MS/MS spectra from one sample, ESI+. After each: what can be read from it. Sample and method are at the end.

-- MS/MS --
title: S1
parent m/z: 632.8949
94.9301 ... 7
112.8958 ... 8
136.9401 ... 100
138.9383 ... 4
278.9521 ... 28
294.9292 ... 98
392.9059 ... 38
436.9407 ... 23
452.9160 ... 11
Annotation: Likely inorganic or metal-containing ion. (p = 0.65). Collision energy 27.5.

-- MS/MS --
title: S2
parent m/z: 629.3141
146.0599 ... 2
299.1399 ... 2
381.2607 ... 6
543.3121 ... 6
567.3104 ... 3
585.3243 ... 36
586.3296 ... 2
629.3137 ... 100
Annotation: Neutral losses: CO2 to 585.3243. Low-mass fragments fit 146.0599 C9H8NO+. No formula scored well. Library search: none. Collision energy 27.5.

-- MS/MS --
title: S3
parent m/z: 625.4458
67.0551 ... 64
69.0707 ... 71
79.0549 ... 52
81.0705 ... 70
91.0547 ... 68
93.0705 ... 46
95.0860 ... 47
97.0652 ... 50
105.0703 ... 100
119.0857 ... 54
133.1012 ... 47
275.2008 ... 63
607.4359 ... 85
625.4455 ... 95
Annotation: Ion formula probably C39H61O6+. (p = 0.81). Collision energy 27.5.
Assigned peaks: 625.4455: C39H61O6+ precursor; 607.4359: C39H59O5+; 275.2008: C18H27O2+; 133.1012: C10H13+; 119.0857: C9H11+; 105.0703: C8H9+; 97.0652: C6H9O+; 95.0860: C7H11+; 93.0705: C7H9+; 91.0547: C7H7+; 81.0705: C6H9+; 79.0549: C6H7+; 69.0707: C5H9+; 67.0551: C5H7+

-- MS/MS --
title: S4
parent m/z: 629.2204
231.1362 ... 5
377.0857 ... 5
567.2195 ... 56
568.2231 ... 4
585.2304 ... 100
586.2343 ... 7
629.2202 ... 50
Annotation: Ion formula probably C30H38NaO13+. (p = 0.86). Collision energy 27.5.
Assigned peaks: 629.2202: C30H38NaO13+ precursor; 585.2304: C29H38NaO11+; 567.2195: C29H36NaO10+; 377.0857: C16H18NaO9+; 231.1362: C13H20NaO2+

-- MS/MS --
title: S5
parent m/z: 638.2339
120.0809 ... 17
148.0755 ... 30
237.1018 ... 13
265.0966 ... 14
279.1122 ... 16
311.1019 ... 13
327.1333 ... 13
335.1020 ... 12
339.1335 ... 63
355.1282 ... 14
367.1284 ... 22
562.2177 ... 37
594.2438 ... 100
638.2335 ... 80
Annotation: Ion formula probably C32H36N3O11+. (p = 0.59). Collision energy 27.5.
Assigned peaks: 638.2335: C32H36N3O11+ precursor; 594.2438: C31H36N3O9+; 562.2177: C30H32N3O8+; 367.1284: C20H19N2O5+; 355.1282: C19H19N2O5+; 339.1335: C19H19N2O4+; 335.1020: C19H15N2O4+; 327.1333: C18H19N2O4+; 279.1122: C17H15N2O2+; 265.0966: C16H13N2O2+; 237.1018: C15H13N2O+; 148.0755: C9H10NO+; 120.0809: C8H10N+

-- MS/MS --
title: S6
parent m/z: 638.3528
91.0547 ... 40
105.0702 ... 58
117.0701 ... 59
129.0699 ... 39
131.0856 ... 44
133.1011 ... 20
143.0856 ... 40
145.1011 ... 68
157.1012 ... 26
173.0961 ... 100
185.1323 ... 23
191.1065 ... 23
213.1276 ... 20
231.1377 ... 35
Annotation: Ion formula probably C33H52NO11+. (p = 0.84). Collision energy 27.5.
Assigned peaks: 231.1377: C15H19O2+; 213.1276: C15H17O+; 191.1065: C12H15O2+; 185.1323: C14H17+; 173.0961: C12H13O+; 157.1012: C12H13+; 145.1011: C11H13+; 143.0856: C11H11+; 133.1011: C10H13+; 131.0856: C10H11+; 129.0699: C10H9+; 117.0701: C9H9+; 105.0702: C8H9+; 91.0547: C7H7+

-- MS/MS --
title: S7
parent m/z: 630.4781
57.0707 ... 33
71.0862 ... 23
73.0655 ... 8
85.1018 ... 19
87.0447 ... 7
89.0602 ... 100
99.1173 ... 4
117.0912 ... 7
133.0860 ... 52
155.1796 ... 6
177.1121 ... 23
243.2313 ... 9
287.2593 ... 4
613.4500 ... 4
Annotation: [M+NH4]+ of C31H64O11; a weak lead is CCCCCCCCCCCOCCOCCOCCOCCOCCOCCOCCOCCOCCOCCO or something close to it. (p = 0.60). Collision energy 27.5.
Assigned peaks: 287.2593: C17H35O3+; 243.2313: C15H31O2+; 177.1121: C8H17O4+; 155.1796: C11H23+; 133.0860: C6H13O3+; 117.0912: C6H13O2+; 99.1173: C7H15+; 89.0602: C4H9O2+; 87.0447: C4H7O2+; 85.1018: C6H13+; 73.0655: C4H9O+; 71.0862: C5H11+; 57.0707: C4H9+
Candidates for C31H64O11 [M+NH4]+, with the chance of each: CCCCCCCCCCCOCCOCCOCCOCCOCCOCCOCCOCCOCCOCCO: 60%; something else: 40%

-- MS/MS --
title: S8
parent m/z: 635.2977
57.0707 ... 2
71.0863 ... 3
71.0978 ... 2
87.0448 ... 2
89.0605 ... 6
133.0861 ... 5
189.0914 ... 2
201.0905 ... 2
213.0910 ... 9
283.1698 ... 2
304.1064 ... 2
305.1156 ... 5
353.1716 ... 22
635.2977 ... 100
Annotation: Low-mass fragments fit 133.0861 C6H13O3+. No formula scored well. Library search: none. Collision energy 27.5.

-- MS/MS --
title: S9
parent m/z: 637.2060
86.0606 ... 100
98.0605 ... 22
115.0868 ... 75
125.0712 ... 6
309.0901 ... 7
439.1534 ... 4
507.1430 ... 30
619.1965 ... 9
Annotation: Low-mass fragments fit 125.0712 C6H9N2O+, 115.0868 C5H11N2O+, 98.0605 C5H8NO+, 86.0606 C4H8NO+. Formula candidates: C23H38N2NaO17+, score 0.18. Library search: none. Collision energy 27.5.

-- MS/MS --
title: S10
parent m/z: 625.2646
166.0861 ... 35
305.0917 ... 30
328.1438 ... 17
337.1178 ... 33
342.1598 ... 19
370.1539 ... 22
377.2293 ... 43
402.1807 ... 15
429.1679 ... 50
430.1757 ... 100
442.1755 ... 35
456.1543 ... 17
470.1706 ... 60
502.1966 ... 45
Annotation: No formula scored well. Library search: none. Collision energy 27.5.

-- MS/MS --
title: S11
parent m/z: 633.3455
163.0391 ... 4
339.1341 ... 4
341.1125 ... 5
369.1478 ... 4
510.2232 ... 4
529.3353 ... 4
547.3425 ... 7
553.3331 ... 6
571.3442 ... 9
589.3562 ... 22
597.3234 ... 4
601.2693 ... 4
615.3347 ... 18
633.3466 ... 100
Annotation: Neutral losses: H2O to 615.3347, CO2 to 589.3562. No formula scored well. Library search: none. Collision energy 27.5.

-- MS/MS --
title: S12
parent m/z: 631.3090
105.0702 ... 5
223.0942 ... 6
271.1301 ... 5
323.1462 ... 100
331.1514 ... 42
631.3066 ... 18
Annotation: Low-mass fragments fit 105.0702 C8H9+. Formula candidates: C32H48NaO11+, score 0.35. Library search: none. Collision energy 27.5.

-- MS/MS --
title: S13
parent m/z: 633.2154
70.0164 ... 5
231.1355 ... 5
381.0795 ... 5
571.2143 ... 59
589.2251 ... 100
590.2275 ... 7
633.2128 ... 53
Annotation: Likely formula C29H38O14 ([M+Na]+, ion C29H38NaO14+). (p = 0.79). Collision energy 27.5.
Assigned peaks: 633.2128: C29H38NaO14+ precursor; 589.2251: C28H38NaO12+; 571.2143: C28H36NaO11+; 381.0795: C15H18NaO10+; 231.1355: C13H20NaO2+

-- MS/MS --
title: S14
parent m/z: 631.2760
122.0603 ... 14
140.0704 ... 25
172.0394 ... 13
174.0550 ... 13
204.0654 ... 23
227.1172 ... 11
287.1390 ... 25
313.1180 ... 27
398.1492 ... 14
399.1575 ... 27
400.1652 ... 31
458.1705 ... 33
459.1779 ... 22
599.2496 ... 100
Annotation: [M+H]+ of C34H38N4O8; a weak lead is C=CC1=C(C)C(=Cc2[nH]c(C3c4[nH]c(CC5NC(=O)C(C)=C5CCO)c(C)c4C(=O)C3C(=O)OC)c(CCC(=O)O)c2C)NC1=O or something close to it. (p = 0.51). Collision energy 27.5.
Assigned peaks: 599.2496: C33H35N4O7+; 459.1779: C23H27N2O8+; 458.1705: C26H24N3O5+; 400.1652: C24H22N3O3+; 399.1575: C24H21N3O3+•; 398.1492: C24H20N3O3+; 313.1180: C17H17N2O4+; 287.1390: C16H19N2O3+; 227.1172: C14H15N2O+; 204.0654: C11H10NO3+; 174.0550: C10H8NO2+; 172.0394: C10H6NO2+; 140.0704: C7H10NO2+; 122.0603: C7H8NO+
Candidates for C34H38N4O8 [M+H]+, with the chance of each: C=CC1=C(C)C(=Cc2[nH]c(C3c4[nH]c(CC5NC(=O)C(C)=C5CCO)c(C)c4C(=O)C3C(=O)OC)c(CCC(=O)O)c2C)NC1=O: 38%; C=CC1=C(C)C(c2[nH]c(C3c4[nH]c(Cc5[nH]c(C=O)c(C)c5CCO)c(C)c4C(=O)C3C(=O)OC)c(CCC(=O)O)c2C)NC1=O: 6%; something else: 56%

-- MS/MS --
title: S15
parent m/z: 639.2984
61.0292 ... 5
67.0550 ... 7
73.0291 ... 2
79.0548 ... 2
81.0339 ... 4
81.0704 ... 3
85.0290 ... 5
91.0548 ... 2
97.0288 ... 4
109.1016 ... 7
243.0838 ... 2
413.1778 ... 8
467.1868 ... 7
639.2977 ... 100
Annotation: Low-mass fragments fit 109.1016 C8H13+, 97.0288 C5H5O2+, 91.0548 C7H7+, 85.0290 C4H5O2+, 81.0704 C6H9+, 81.0339 C5H5O+, 79.0548 C6H7+. No formula scored well. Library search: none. Collision energy 27.5.

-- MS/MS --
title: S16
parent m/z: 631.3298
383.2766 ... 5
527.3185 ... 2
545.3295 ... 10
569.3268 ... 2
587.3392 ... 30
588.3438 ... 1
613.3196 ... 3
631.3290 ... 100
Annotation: Likely formula C29H52O13 ([M+Na]+, ion C29H52NaO13+). (p = 0.82). Collision energy 27.5.
Assigned peaks: 631.3290: C29H52NaO13+ precursor; 613.3196: C29H50NaO12+; 587.3392: C28H52NaO11+; 545.3295: C26H50NaO10+; 527.3185: C26H48NaO9+; 383.2766: C20H40NaO5+

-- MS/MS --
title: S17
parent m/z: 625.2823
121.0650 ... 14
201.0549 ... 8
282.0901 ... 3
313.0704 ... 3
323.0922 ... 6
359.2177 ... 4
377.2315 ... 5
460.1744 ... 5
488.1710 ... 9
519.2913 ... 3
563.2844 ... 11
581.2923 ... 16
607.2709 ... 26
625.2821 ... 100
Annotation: Ion formula probably C29H46NaO13+. (p = 0.78). Collision energy 27.5.
Assigned peaks: 625.2821: C29H46NaO13+ precursor; 581.2923: C28H46NaO11+; 563.2844: C28H44NaO10+; 323.0922: C19H15O5+; 313.0704: C17H13O6+; 201.0549: C12H9O3+; 121.0650: C8H9O+

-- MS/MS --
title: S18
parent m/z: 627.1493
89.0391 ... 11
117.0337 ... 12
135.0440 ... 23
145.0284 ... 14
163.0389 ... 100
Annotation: Ion formula probably C34H27O12+. (p = 0.51). Collision energy 27.5.
Assigned peaks: 163.0389: C9H7O3+; 145.0284: C9H5O2+; 135.0440: C8H7O2+; 117.0337: C8H5O+; 89.0391: C7H5+

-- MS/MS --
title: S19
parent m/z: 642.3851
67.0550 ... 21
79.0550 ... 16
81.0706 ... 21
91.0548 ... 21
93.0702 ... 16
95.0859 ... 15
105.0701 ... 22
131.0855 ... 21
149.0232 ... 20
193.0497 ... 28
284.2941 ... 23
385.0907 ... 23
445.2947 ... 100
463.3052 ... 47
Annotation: Likely formula C33H52O11 ([M+NH4]+, ion C33H56NO11+). (p = 0.89). Collision energy 27.5.
Assigned peaks: 463.3052: C27H43O6+; 445.2947: C27H41O5+; 193.0497: C10H9O4+; 149.0232: C8H5O3+; 131.0855: C10H11+; 105.0701: C8H9+; 95.0859: C7H11+; 93.0702: C7H9+; 91.0548: C7H7+; 81.0706: C6H9+; 79.0550: C6H7+; 67.0550: C5H7+

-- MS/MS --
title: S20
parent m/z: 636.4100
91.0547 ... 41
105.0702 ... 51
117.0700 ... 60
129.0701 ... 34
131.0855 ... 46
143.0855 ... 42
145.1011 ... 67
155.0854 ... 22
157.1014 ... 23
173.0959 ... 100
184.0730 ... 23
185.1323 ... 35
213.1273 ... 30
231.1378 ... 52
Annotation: Ion formula probably C35H58NO9+. (p = 0.87). Collision energy 27.5.
Assigned peaks: 231.1378: C15H19O2+; 213.1273: C15H17O+; 185.1323: C14H17+; 184.0730: C9H12O4+•; 173.0959: C12H13O+; 157.1014: C12H13+; 155.0854: C12H11+; 145.1011: C11H13+; 143.0855: C11H11+; 131.0855: C10H11+; 129.0701: C10H9+; 117.0700: C9H9+; 105.0702: C8H9+; 91.0547: C7H7+

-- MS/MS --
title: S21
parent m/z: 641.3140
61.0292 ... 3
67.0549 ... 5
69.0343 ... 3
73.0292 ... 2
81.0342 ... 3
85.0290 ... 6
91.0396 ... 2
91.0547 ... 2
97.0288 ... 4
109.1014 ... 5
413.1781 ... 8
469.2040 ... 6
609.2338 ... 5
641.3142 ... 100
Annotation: Ion formula probably C30H50NaO13+. (p = 0.59). Collision energy 27.5.
Assigned peaks: 641.3142: C30H50NaO13+ precursor; 469.2040: C21H34NaO10+; 413.1781: C18H30NaO9+; 109.1014: C8H13+; 97.0288: C5H5O2+; 91.0547: C7H7+; 91.0396: C3H7O3+; 85.0290: C4H5O2+; 81.0342: C5H5O+; 73.0292: C3H5O2+; 69.0343: C4H5O+; 67.0549: C5H7+; 61.0292: C2H5O2+

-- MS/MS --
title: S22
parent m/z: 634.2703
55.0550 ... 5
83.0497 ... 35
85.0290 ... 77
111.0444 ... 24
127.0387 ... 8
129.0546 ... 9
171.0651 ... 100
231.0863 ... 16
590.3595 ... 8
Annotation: Ion formula probably C28H44NO15+. (p = 0.72). Collision energy 27.5.
Assigned peaks: 231.0863: C10H15O6+; 171.0651: C8H11O4+; 129.0546: C6H9O3+; 127.0387: C6H7O3+; 111.0444: C6H7O2+; 85.0290: C4H5O2+; 83.0497: C5H7O+; 55.0550: C4H7+

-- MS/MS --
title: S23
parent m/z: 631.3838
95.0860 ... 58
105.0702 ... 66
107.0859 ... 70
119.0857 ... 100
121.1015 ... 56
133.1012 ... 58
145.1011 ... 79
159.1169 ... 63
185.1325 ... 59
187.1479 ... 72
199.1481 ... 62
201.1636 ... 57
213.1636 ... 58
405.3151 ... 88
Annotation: Ion formula probably C36H55O9+. (p = 0.61). Collision energy 27.5.
Assigned peaks: 405.3151: C29H41O+; 213.1636: C16H21+; 201.1636: C15H21+; 199.1481: C15H19+; 187.1479: C14H19+; 185.1325: C14H17+; 159.1169: C12H15+; 145.1011: C11H13+; 133.1012: C10H13+; 121.1015: C9H13+; 119.0857: C9H11+; 107.0859: C8H11+; 105.0702: C8H9+; 95.0860: C7H11+

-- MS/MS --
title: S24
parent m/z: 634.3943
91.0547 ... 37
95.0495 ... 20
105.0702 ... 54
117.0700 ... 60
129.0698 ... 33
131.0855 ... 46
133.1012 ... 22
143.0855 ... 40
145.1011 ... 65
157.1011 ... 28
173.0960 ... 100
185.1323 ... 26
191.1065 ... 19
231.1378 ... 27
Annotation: Ion formula probably C35H56NO9+. (p = 0.65). Collision energy 27.5.
Assigned peaks: 231.1378: C15H19O2+; 191.1065: C12H15O2+; 185.1323: C14H17+; 173.0960: C12H13O+; 157.1011: C12H13+; 145.1011: C11H13+; 143.0855: C11H11+; 133.1012: C10H13+; 131.0855: C10H11+; 129.0698: C10H9+; 117.0700: C9H9+; 105.0702: C8H9+; 95.0495: C6H7O+; 91.0547: C7H7+

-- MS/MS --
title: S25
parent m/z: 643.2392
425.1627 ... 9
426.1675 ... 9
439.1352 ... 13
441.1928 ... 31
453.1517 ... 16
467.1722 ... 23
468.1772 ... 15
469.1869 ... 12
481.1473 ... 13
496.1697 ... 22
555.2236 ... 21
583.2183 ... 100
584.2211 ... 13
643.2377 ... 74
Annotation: Ion formula probably C34H35N4O9+. (p = 0.81). Collision energy 27.5.
Assigned peaks: 643.2377: C34H35N4O9+ precursor; 583.2183: C32H31N4O7+; 555.2236: C31H31N4O6+; 481.1473: C24H23N3O8+•; 468.1772: C24H26N3O7+; 426.1675: C22H24N3O6+

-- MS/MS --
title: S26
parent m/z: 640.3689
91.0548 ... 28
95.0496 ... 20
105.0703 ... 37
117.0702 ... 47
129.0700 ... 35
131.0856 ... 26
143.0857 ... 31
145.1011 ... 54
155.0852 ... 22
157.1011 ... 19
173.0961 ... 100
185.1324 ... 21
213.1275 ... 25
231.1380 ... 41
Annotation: Ion formula probably C33H54NO11+. (p = 0.82). Collision energy 27.5.
Assigned peaks: 231.1380: C15H19O2+; 213.1275: C15H17O+; 185.1324: C14H17+; 173.0961: C12H13O+; 157.1011: C12H13+; 155.0852: C12H11+; 145.1011: C11H13+; 143.0857: C11H11+; 131.0856: C10H11+; 129.0700: C10H9+; 117.0702: C9H9+; 105.0703: C8H9+; 95.0496: C6H7O+; 91.0548: C7H7+

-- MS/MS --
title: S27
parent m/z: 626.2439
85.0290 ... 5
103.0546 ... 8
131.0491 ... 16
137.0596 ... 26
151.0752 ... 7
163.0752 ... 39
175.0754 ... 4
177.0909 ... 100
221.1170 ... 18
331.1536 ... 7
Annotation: Likely formula C29H36O14 ([M+NH4]+, ion C29H40NO14+). (p = 0.88). Collision energy 27.5.
Assigned peaks: 331.1536: C19H23O5+; 221.1170: C13H17O3+; 177.0909: C11H13O2+; 175.0754: C11H11O2+; 163.0752: C10H11O2+; 151.0752: C9H11O2+; 137.0596: C8H9O2+; 131.0491: C9H7O+; 103.0546: C8H7+; 85.0290: C4H5O2+
Candidates for C29H36O14 [M+NH4]+, with the chance of each: COc1cc(C2Oc3c(OC)cc(CCCO)cc3C2COC2OC(COC(=O)CC(=O)O)C(O)C(O)C2O)ccc1O (in silico): 19%; something else: 81%

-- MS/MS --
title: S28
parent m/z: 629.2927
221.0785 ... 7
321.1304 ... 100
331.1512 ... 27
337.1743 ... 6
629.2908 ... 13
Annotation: Ion formula probably C32H46NaO11+. Likely class: Prenol lipids. (p = 0.64). Collision energy 27.5.
Assigned peaks: 629.2908: C32H46NaO11+ precursor; 331.1512: C17H24NaO5+; 321.1304: C15H22NaO6+; 221.0785: C10H14NaO4+

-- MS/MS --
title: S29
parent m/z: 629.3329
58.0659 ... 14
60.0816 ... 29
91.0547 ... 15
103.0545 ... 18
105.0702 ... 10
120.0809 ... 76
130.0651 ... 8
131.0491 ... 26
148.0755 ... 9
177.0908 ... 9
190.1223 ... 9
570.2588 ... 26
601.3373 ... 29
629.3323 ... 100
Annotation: Low-mass fragments fit 148.0755 C9H10NO+, 130.0651 C9H8N+, 120.0809 C8H10N+, 105.0702 C8H9+, 103.0545 C8H7+, 91.0547 C7H7+. No formula scored well. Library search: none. Collision energy 27.5.
